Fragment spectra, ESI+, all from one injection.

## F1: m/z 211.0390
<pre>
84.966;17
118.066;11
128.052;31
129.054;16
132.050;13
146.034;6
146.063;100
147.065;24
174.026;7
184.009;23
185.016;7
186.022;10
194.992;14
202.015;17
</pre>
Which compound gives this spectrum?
No formula scored well. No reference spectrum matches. RT = 3.2 min

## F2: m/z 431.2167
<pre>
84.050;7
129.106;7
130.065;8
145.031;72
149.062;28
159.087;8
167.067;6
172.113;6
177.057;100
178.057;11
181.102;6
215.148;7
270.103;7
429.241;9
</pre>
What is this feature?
Best ion formula, uncertain: C23H31N2O6+. The call may need more than this one scan. RT = 3.3 min

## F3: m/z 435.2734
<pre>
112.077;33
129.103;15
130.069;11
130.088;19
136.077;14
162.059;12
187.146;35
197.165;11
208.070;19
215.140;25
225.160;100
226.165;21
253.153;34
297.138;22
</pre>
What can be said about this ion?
Small ions: 136.077 C8H10NO+, 129.103 C6H13N2O+. No formula scored well. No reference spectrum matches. RT = 3.5 min

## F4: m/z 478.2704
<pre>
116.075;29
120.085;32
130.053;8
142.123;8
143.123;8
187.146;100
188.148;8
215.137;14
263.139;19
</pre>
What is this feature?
Likely formula C24H36N4O6 ([M+H]+, ion C24H37N4O6+). What was isolated is the M+1 isotope of that ion. RT = 3.8 min

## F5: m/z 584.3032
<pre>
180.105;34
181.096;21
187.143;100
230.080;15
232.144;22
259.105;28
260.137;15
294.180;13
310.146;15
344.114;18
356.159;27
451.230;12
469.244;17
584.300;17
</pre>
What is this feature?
Best ion formula, uncertain: C28H43N5NaO7+. This ion alone may not settle the call. RT = 3.8 min

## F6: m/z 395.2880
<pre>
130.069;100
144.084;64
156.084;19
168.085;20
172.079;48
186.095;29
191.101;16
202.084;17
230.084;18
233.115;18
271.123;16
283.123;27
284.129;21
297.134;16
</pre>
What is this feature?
No formula scored well. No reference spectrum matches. RT = 3.9 min

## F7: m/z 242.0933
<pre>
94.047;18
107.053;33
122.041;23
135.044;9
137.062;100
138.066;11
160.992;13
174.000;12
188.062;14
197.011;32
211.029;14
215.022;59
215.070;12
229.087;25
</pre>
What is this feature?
Precursor loses 3 H2O to 188.062. No formula scored well. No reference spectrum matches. RT = 3.9 min

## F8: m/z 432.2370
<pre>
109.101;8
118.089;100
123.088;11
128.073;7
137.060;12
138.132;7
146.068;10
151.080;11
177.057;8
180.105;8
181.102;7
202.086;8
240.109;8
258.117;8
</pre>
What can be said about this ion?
Small ions: 109.101 C8H13+. No formula scored well. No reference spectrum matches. RT = 4.5 min

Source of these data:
Species: Mus musculus
Instrument: maXis 4G
Study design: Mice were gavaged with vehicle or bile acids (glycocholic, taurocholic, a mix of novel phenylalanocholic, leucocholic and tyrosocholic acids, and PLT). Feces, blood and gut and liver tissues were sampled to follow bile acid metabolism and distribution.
Preparation in this study: Samples extracted with methanol-water (7:3) with sulfadimethoxine internal standard; reverse phase C18 LC-MS on a maXis qTOF, positive electrospray.
Material: feces
Time: time point 1
Extract: methanol-water (7:3)
Treatment: phenylalanocholic, leucocholic and tyrosocholic acid gavage
Data set: Bile acids gavage experiment
